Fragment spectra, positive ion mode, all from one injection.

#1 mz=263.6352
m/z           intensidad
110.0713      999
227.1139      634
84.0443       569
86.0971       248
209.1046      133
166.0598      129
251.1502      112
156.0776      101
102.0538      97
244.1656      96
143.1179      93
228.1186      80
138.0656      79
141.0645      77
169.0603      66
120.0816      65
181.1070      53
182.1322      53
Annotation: Unknown. Eluted at 1.6 min.

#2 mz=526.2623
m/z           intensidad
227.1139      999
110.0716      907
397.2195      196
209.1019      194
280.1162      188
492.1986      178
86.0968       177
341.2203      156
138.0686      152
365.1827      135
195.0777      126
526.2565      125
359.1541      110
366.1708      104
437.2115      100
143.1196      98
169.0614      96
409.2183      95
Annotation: Tentative composition C22H36N7O8+. (p = 0.72). Eluted at 1.6 min.
Assigned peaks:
526.2565 = C22H36N7O8+ (precursor)
409.2183 = C18H29N6O5+
397.2195 = C17H29N6O5+
365.1827 = C17H25N4O5+
359.1541 = C12H21N7O6+•
280.1162 = C10H14N7O3+
227.1139 = C9H15N4O3+
209.1019 = C8H17O6+
169.0614 = C7H9N2O3+
138.0686 = C8H10O2+•
110.0716 = C5H8N3+
86.0968 = C5H12N+
Ranked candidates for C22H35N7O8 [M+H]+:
6% CC(C)CC(NC(=O)CNC(=O)C(N)CCC(=O)O)C(=O)NC(Cc1cnc[nH]1)C(=O)NC(C)C(=O)O
6% CC(=O)NCCCCC(NC(=O)CCC(N)C(=O)O)C(=O)NC(Cc1cnc[nH]1)C(=O)NC(C)C(=O)O (in silico)
88% none of these

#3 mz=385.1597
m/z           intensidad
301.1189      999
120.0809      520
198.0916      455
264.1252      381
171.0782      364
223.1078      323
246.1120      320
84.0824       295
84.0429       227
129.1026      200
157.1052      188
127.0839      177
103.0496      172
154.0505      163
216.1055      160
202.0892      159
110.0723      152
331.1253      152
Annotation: Tentative composition C17H25N2O8+. A better scan would help confirm this. (p = 0.61). Eluted at 1.6 min.
Assigned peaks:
331.1253 = C14H21NO8+•
301.1189 = C16H17N2O4+ loss of CH8O4
246.1120 = C14H16NO3+
223.1078 = C11H15N2O3+
198.0916 = C13H12NO+
154.0505 = C7H8NO3+
129.1026 = C6H13N2O+
120.0809 = C8H10N+
103.0496 = C3H7N2O2+

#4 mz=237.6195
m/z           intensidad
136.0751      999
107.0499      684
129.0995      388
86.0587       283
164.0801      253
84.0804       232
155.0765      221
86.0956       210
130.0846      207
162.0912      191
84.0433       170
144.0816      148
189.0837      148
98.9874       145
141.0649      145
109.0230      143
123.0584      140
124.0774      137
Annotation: Unassigned. Eluted at 1.6 min.

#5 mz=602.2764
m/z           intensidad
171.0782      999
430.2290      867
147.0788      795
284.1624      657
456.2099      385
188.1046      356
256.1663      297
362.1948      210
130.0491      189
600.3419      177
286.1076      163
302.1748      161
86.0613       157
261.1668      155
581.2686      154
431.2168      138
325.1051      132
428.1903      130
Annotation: Likely formula C24H39N7O11 ([M+H]+, ion C24H40N7O11+). A better scan would help confirm this. (p = 0.78). Eluted at 1.6 min.
Assigned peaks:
456.2099 = C19H30N5O8+
362.1948 = C16H24N7O3+
325.1051 = C15H13N6O3+
302.1748 = C18H24NO3+
286.1076 = C16H16NO4+
284.1624 = C14H18N7+
261.1668 = C9H21N6O3+
256.1663 = C12H22N3O3+
147.0788 = C8H9N3+•
130.0491 = C5H8NO3+

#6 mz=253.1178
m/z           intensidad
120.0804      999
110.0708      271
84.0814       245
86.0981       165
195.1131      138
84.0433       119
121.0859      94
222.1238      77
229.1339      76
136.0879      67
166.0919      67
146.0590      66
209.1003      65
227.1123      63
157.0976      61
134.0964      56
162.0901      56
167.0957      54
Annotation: Tentative composition C12H17N2O4+. (p = 0.57). Eluted at 1.7 min.
Assigned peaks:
195.1131 = C10H15N2O2+ loss of C2H2O2
157.0976 = C7H13N2O2+ loss of C5H4O2
134.0964 = C9H12N+
120.0804 = C8H10N+
84.0814 = C5H10N+

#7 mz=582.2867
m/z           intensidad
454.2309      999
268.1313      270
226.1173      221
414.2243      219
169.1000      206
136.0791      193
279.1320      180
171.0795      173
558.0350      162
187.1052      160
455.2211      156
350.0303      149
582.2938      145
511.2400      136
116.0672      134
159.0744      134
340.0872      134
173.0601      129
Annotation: No confident match or formula. Eluted at 1.7 min.

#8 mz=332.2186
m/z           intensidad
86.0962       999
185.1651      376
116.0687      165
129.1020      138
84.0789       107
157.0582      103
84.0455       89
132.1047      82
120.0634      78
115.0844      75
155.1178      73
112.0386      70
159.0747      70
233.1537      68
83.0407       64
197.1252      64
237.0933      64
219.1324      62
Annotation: Tentative composition C15H30N3O5+. (p = 0.84). Eluted at 1.7 min.
Assigned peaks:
185.1651 = C10H21N2O+
155.1178 = C8H15N2O+
129.1020 = C6H13N2O+
112.0386 = C5H6NO2+
86.0962 = C5H12N+
Ranked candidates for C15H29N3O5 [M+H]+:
28% Marimastat, CNC(=O)C(NC(=O)C(CC(C)C)C(O)C(=O)NO)C(C)(C)C
11% Ile-Ser-Ile, CCC(C)C(N)C(=O)NC(CO)C(=O)NC(C(=O)O)C(C)CC
5% Leu-Ser-Leu, CC(C)CC(N)C(=O)NC(CO)C(=O)NC(CC(C)C)C(=O)O
5% Leu-Val-Thr, CC(C)CC(N)C(=O)NC(C(=O)NC(C(=O)O)C(C)O)C(C)C
4% Leu-Thr-Val, CC(C)CC(N)C(=O)NC(C(=O)NC(C(=O)O)C(C)C)C(C)O
47% none of these

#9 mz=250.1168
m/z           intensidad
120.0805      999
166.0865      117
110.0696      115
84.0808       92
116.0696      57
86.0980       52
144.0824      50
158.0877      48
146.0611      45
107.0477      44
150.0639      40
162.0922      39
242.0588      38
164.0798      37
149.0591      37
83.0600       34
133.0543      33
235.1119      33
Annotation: Tentative composition C10H17N3NaO3+. Another ion of the same compound would help confirm this. (p = 0.73). Eluted at 1.7 min.
Assigned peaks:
166.0865 = C9H12NO2+ loss of CH5N2NaO
150.0639 = C5H9N3NaO+
146.0611 = C9H8NO+
120.0805 = C8H10N+
110.0696 = C3H9N3Na+
84.0808 = C5H10N+

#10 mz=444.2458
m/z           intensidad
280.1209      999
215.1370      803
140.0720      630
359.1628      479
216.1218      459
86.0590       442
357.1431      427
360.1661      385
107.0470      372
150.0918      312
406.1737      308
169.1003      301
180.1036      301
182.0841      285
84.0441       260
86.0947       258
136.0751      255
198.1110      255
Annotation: Likely formula C19H33N5O7 ([M+H]+, ion C19H34N5O7+). A better scan would help confirm this. (p = 0.90). Eluted at 1.7 min.
Assigned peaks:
360.1661 = C17H22N5O4+ loss of C2H12O3
280.1209 = C17H16N2O2+•
198.1110 = C8H14N4O2+•
182.0841 = C12H10N2+•
150.0918 = C9H12NO+
136.0751 = C8H10NO+
107.0470 = C5H5N3+•
84.0441 = C4H6NO+
Ranked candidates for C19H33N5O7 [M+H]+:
12% CC(C)C(NC(=O)C1CCCN1C(=O)C(NC(=O)C(N)CCC(N)=O)C(C)O)C(=O)O (in silico)
88% none of these

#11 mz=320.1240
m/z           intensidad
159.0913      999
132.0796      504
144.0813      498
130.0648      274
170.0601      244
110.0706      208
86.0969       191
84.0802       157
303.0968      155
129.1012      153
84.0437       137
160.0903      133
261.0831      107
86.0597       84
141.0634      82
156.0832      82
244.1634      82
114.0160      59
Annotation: [M+H]+ of C15H17N3O5; probably Tryptophyl-Aspartate, NC(Cc1c[nH]c2ccccc12)C(=O)NC(CC(=O)O)C(=O)O or a near isomer. Class: Carboxylic acids and derivatives. (p = 0.73). Eluted at 1.7 min.
Assigned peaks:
303.0968 = C15H15N2O5+ loss of NH3
170.0601 = C11H8NO+
159.0913 = C10H11N2+
144.0813 = C10H10N+
130.0648 = C9H8N+
110.0706 = C5H8N3+
86.0969 = C5H12N+
86.0597 = C4H8NO+
84.0802 = C5H10N+
84.0437 = C4H6NO+
Ranked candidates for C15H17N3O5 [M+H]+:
73% Tryptophyl-Aspartate, NC(Cc1c[nH]c2ccccc12)C(=O)NC(CC(=O)O)C(=O)O
27% none of these

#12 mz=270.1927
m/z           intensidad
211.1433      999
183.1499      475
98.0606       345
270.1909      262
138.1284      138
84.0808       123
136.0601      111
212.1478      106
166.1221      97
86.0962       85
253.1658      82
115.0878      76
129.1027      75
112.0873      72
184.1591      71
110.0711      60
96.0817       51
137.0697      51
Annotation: Tentatively cyclo(L-Leu-Arg), CC(C)CC1NC(=O)C(CCCNC(=N)N)NC1=O or a related isomer (C12H23N5O2, [M+H]+). Class: Carboxylic acids and derivatives. (p = 0.51). Eluted at 1.7 min.
Assigned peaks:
270.1909 = C12H24N5O2+ (precursor)
253.1658 = C12H21N4O2+ loss of NH3
183.1499 = C10H19N2O+ loss of C2H5N3O
166.1221 = C10H16NO+
138.1284 = C9H16N+
129.1027 = C6H13N2O+
112.0873 = C5H10N3+
110.0711 = C5H8N3+
98.0606 = C5H8NO+
96.0817 = C6H10N+
86.0962 = C5H12N+
84.0808 = C5H10N+
Ranked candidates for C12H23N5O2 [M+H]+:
44% cyclo(L-Leu-Arg), CC(C)CC1NC(=O)C(CCCNC(=N)N)NC1=O
7% CCC(C)C1NC(=O)C(CCCNC(=N)N)NC1=O (in silico)
49% none of these

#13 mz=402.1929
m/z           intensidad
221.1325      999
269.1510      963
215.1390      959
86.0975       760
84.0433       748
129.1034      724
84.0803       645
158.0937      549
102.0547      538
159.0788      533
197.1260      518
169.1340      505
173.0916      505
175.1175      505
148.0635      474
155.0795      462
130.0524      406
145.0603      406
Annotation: Fragments with one fitting formula: 173.0916 C7H13N2O3+, 169.1340 C9H17N2O+, 102.0547 C4H8NO2+, 84.0803 C5H10N+. Commonly read as 84.0803 (lysine or pipecolate immonium), though other structures fit. Eluted at 1.7 min.

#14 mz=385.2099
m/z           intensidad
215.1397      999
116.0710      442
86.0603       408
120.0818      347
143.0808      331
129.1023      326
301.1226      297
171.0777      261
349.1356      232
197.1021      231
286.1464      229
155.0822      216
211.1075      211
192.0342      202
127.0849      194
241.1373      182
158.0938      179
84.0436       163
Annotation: Tentative composition C20H30N2NaO4+. (p = 0.52). Eluted at 1.7 min.
Assigned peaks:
215.1397 = C10H19N2O3+
211.1075 = C10H15N2O3+
171.0777 = C10H12NaO+
158.0938 = C9H13NNa+
155.0822 = C7H11N2O2+
143.0808 = C6H11N2O2+
129.1023 = C6H13N2O+
127.0849 = C4H12N2NaO+
120.0818 = C8H10N+
116.0710 = C5H10NO2+
86.0603 = C4H8NO+
84.0436 = C4H6NO+
Ranked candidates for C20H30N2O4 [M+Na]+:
15% Holrhizin I, CCCCCC(=O)NC(C(=O)NC(Cc1ccccc1)C(=O)O)C(C)C
85% none of these

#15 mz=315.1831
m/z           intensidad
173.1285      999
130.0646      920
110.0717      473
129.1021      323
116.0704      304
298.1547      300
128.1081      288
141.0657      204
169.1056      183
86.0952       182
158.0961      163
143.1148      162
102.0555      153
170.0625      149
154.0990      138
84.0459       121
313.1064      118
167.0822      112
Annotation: Tentative composition C17H23N4O2+. A better scan would help confirm this. (p = 0.72). Eluted at 1.8 min.
Assigned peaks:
298.1547 = C17H20N3O2+ loss of NH3
173.1285 = C8H17N2O2+
167.0822 = C8H11N2O2+
158.0961 = C11H12N+
141.0657 = C6H9N2O2+
130.0646 = C9H8N+
129.1021 = C6H13N2O+
116.0704 = C5H10NO2+
110.0717 = C5H8N3+
102.0555 = C4H8NO2+

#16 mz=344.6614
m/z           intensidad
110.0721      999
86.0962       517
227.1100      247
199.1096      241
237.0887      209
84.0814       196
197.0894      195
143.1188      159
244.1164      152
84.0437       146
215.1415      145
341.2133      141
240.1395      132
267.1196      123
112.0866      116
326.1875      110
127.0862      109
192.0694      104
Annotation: Fragments with one fitting formula: 112.0866 C5H10N3+, 86.0962 C5H12N+, 84.0814 C5H10N+. Commonly read as 86.0962 (leucine or isoleucine immonium), 84.0814 (lysine or pipecolate immonium), though other structures fit. Eluted at 1.8 min.

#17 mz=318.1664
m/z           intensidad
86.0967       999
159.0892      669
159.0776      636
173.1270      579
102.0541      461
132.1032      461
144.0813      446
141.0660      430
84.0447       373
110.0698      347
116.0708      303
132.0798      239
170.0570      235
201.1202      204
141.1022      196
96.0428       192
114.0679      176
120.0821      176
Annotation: Tentative composition C13H24N3O6+. (p = 0.64). Eluted at 1.8 min.
Assigned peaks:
170.0570 = C6H8N3O3+
144.0813 = C10H10N+
141.1022 = C7H13N2O+
141.0660 = C6H9N2O2+
116.0708 = C5H10NO2+
102.0541 = C4H8NO2+
86.0967 = C5H12N+
84.0447 = C4H6NO+
Ranked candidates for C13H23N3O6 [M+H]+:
10% Glu-Gly-Ile, CCC(C)C(NC(=O)CNC(=O)C(N)CCC(=O)O)C(=O)O
10% Gly-Glu-Leu, CC(C)CC(NC(=O)C(CCC(=O)O)NC(=O)CN)C(=O)O
8% Gly-Glu-Ile, CCC(C)C(NC(=O)C(CCC(=O)O)NC(=O)CN)C(=O)O
7% Ala-Asp-Ile, CCC(C)C(NC(=O)C(CC(=O)O)NC(=O)C(C)N)C(=O)O
3% Glu-Gly-Leu, CC(C)CC(NC(=O)CNC(=O)C(N)CCC(=O)O)C(=O)O
62% none of these

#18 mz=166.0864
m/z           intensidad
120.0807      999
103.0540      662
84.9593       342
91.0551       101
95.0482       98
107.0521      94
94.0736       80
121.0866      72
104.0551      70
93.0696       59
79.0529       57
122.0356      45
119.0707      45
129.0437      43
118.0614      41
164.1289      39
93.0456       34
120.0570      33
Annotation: [M+H]+ of C9H11NO2, probably Phenylalanine, NC(Cc1ccccc1)C(=O)O. Class: Carboxylic acids and derivatives. A better scan would help confirm this. (p = 0.85). Eluted at 1.8 min.
Assigned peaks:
120.0807 = C8H10N+ phenylalanine immonium
103.0540 = C8H7+ loss of CH5NO2
93.0696 = C7H9+ (piece *Cc1ccccc1)
91.0551 = C7H7+ benzyl/tropylium
Ranked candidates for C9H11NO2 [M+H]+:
85% Phenylalanine, NC(Cc1ccccc1)C(=O)O
15% none of these

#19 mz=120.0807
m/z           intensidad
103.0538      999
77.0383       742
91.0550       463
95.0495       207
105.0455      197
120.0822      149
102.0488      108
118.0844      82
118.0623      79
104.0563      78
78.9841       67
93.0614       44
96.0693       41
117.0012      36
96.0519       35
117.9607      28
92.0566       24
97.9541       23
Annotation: The ion is C8H10N+. A better scan would help confirm this. (p = 0.98). Eluted at 1.9 min.
Assigned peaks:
120.0822 = C8H10N+ (precursor)
103.0538 = C8H7+ loss of NH3
91.0550 = C7H7+ loss of CH3N
77.0383 = C6H5+ loss of C2H5N

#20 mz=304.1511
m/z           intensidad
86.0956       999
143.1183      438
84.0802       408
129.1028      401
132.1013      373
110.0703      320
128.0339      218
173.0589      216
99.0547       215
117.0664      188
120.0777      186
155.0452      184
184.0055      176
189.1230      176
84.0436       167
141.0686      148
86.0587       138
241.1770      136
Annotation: Likely formula C12H21N3O6 ([M+H]+, ion C12H22N3O6+). A better scan would help confirm this. (p = 0.90). Eluted at 1.9 min.
Assigned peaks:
189.1230 = C8H17N2O3+
173.0589 = C9H7N3O+•
155.0452 = C6H7N2O3+
143.1183 = C7H15N2O+
132.1013 = C6H14NO2+
129.1028 = C6H13N2O+
128.0339 = C5H6NO3+
120.0777 = C3H10N3O2+
117.0664 = C4H9N2O2+
99.0547 = C4H7N2O+
86.0956 = C5H12N+
84.0802 = C5H10N+
84.0436 = C4H6NO+
Ranked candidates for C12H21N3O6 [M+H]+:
8% Asp-Gly-Leu, CC(C)CC(NC(=O)CNC(=O)C(N)CC(=O)O)C(=O)O
3% Asp-Gly-Ile, CCC(C)C(NC(=O)CNC(=O)C(N)CC(=O)O)C(=O)O
3% Gly-Asp-Ile, CCC(C)C(NC(=O)C(CC(=O)O)NC(=O)CN)C(=O)O
86% none of these

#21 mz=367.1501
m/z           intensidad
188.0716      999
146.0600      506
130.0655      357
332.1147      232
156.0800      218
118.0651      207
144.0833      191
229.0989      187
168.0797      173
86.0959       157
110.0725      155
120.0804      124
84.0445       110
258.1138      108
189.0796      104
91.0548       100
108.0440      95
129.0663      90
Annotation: [M+H]+ of C17H22N2O7, probably 1-beta-D-Glucopyranosyl-L-tryptophan, NC(Cc1cn(C2OC(CO)C(O)C(O)C2O)c2ccccc12)C(=O)O. (p = 0.76). Eluted at 1.9 min.
Assigned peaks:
188.0716 = C11H10NO2+
156.0800 = C11H10N+
146.0600 = C9H8NO+
130.0655 = C9H8N+ indolylmethyl (quinolinium)
129.0663 = C5H9N2O2+
120.0804 = C8H10N+
118.0651 = C8H8N+
108.0440 = C6H6NO+
91.0548 = C7H7+
86.0959 = C5H12N+
84.0445 = C4H6NO+
Ranked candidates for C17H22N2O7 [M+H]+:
76% 1-beta-D-Glucopyranosyl-L-tryptophan, NC(Cc1cn(C2OC(CO)C(O)C(O)C2O)c2ccccc12)C(=O)O
4% NC(Cc1c[nH]c2ccccc12)C(=O)OC1C(O)OC(CO)C(O)C1O
20% none of these

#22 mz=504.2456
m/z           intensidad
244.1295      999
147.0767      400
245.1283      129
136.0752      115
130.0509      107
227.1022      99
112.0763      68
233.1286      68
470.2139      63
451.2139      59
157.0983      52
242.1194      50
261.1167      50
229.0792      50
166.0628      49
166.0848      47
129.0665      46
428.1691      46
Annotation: Tentative composition C24H34N5O7+. (p = 0.54). Eluted at 1.9 min.
Assigned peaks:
245.1283 = C14H17N2O2+
244.1295 = C10H18N3O4+
233.1286 = C13H17N2O2+
227.1022 = C10H15N2O4+
147.0767 = C5H11N2O3+
136.0752 = C8H10NO+
130.0509 = C5H8NO3+
129.0665 = C5H9N2O2+
112.0763 = C6H10NO+

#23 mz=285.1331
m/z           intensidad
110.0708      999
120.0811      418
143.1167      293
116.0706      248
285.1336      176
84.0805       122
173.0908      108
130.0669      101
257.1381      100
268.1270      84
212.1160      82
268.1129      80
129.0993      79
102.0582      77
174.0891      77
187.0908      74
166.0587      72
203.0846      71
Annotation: Fragments with one fitting formula: 120.0811 C8H10N+, 116.0706 C5H10NO2+, 110.0708 C5H8N3+, 84.0805 C5H10N+. Commonly read as 120.0811 (phenylalanine immonium), 110.0708 (histidine immonium), though other structures fit. Eluted at 1.9 min.

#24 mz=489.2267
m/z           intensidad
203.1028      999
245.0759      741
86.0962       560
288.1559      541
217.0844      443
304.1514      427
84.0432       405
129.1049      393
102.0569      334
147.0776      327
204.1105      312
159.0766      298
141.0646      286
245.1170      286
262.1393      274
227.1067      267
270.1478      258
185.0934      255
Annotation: Fragments with one fitting formula: 159.0766 C6H11N2O3+, 86.0962 C5H12N+. Commonly read as 86.0962 (leucine or isoleucine immonium), though other structures fit. Eluted at 1.9 min.

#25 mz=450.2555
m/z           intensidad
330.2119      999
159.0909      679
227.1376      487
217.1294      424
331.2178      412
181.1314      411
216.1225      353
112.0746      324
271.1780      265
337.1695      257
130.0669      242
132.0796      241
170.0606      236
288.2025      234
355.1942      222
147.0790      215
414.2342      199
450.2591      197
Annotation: Mass differences fit 2 H2O to 414.2342, C6H10O5 to 288.2025. Eluted at 1.9 min.

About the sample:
Sample origin: Clostridium cadaveris
MS platform: maXis
Preparation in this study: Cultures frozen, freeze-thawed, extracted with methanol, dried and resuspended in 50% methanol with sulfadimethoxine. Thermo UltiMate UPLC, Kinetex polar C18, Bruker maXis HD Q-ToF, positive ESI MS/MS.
Sample: material: bacterial culture; medium: reinforced clostridial medium with bile salts; method: polar C18 reverse phase, positive ESI, maXis Q-ToF; strain: Clostridium cadaveris CC88A; extract: methanol; time: 72 h anaerobic incubation
Title: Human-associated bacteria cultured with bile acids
